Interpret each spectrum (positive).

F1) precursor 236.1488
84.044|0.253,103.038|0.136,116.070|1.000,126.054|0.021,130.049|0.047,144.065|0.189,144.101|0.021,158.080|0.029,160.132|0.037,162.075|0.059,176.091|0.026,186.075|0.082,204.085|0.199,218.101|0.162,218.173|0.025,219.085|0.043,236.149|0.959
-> Best ion formula, uncertain: C10H22NO5+. Confidence 0.64. It comes off at 0.6 min.
Fragment ions: 84.044 C4H6NO+ loss of C6H16O4; 103.038 C4H7O3+ loss of C6H15NO2; 116.070 C5H10NO2+ loss of C5H12O3; 162.075 C6H12NO4+ loss of C4H10O; 236.149 C10H22NO5+ (precursor)

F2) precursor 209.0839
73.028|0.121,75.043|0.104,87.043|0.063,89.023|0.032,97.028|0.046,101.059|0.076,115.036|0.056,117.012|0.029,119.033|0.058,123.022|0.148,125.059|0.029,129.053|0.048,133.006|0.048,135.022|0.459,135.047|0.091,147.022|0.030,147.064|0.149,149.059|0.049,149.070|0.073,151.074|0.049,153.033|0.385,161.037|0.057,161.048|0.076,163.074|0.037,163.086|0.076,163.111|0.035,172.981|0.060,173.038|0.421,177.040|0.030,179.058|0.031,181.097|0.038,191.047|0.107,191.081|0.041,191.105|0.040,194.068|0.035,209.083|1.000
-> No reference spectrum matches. Formula: undetermined. Fragments with one fitting formula: 147.064 C6H11O4+, 101.059 C5H9O2+, 89.023 C3H5O3+, 87.043 C4H7O2+, 75.043 C3H7O2+, 73.028 C3H5O2+. It comes off at 0.6 min.

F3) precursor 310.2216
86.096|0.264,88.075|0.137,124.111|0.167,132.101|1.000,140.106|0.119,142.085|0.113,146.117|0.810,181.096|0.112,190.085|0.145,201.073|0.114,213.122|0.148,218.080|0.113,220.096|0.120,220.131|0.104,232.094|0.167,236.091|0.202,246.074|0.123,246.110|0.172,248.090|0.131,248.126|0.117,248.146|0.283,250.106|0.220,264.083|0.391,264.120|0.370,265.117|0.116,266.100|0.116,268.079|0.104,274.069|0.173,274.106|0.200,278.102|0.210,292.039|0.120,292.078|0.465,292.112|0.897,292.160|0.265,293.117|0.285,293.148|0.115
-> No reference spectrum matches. Formula: undetermined. Fragments with one fitting formula: 146.117 C7H16NO2+, 132.101 C6H14NO2+, 88.075 C4H10NO+, 86.096 C5H12N+. Possible markers: 86.096 (leucine or isoleucine immonium). It comes off at 2.0 min.

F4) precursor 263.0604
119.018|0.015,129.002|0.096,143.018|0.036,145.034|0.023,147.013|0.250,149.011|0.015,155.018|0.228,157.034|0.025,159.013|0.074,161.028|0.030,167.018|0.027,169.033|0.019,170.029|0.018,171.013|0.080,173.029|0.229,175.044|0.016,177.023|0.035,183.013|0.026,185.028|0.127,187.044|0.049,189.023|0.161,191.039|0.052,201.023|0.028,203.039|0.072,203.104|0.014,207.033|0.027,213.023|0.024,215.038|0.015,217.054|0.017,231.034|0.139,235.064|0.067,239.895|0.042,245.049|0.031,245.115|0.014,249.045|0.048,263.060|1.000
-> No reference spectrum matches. Formula: undetermined. Losses from the precursor: H2O to 245.049, CO to 235.064, CH4O to 231.034, C2H4O2 to 203.039. It comes off at 0.8 min.

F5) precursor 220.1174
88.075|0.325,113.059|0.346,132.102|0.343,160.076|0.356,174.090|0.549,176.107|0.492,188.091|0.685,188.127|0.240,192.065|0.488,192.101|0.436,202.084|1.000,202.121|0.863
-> Best ion formula, uncertain: C9H18NO5+. It comes off at 1.4 min.

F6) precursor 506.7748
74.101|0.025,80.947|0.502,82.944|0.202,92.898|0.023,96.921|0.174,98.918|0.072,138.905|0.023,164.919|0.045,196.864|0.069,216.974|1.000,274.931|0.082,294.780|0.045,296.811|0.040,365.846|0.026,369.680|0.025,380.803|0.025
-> Likely inorganic or metal-containing ion. Confidence 0.65. It comes off at 0.6 min.

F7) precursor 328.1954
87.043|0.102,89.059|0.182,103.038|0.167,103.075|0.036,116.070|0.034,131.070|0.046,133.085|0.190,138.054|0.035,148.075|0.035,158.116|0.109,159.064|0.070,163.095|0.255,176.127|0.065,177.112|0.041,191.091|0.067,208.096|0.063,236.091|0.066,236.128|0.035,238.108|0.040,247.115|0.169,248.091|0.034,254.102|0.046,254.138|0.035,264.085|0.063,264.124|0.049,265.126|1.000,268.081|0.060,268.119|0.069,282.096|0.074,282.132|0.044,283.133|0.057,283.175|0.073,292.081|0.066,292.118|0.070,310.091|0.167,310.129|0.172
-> Best ion formula, uncertain: C13H30NO8+. Confidence 0.59. It comes off at 1.8 min.
Fragment ions: 87.043 C4H7O2+; 89.059 C4H9O2+; 103.038 C4H7O3+; 131.070 C6H11O3+ loss of C7H19NO5; 133.085 C6H13O3+ loss of C7H17NO5; 158.116 C8H16NO2+ loss of C5H14O6; 159.064 C7H11O4+ loss of C6H19NO4; 163.095 C7H15O4+ loss of C6H15NO4; 176.127 C8H18NO3+ loss of C5H12O5; 177.112 C8H17O4+ loss of C5H13NO4; 247.115 C11H19O6+ loss of C2H11NO2; 265.126 C11H21O7+ loss of C2H9NO

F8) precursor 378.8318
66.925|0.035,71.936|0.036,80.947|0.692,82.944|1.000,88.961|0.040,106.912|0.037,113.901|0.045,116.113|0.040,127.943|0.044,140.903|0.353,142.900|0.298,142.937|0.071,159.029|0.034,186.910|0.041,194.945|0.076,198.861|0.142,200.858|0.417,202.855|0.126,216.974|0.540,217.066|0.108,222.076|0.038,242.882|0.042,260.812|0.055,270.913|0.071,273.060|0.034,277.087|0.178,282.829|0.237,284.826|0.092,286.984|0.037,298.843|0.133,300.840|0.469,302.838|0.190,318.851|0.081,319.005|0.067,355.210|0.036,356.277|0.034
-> Likely inorganic or metal-containing ion. Confidence 0.65. It comes off at 0.6 min.

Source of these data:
Source given for the study: environmental samples
Mass spectrometer: LTQ Orbitrap Elite
Study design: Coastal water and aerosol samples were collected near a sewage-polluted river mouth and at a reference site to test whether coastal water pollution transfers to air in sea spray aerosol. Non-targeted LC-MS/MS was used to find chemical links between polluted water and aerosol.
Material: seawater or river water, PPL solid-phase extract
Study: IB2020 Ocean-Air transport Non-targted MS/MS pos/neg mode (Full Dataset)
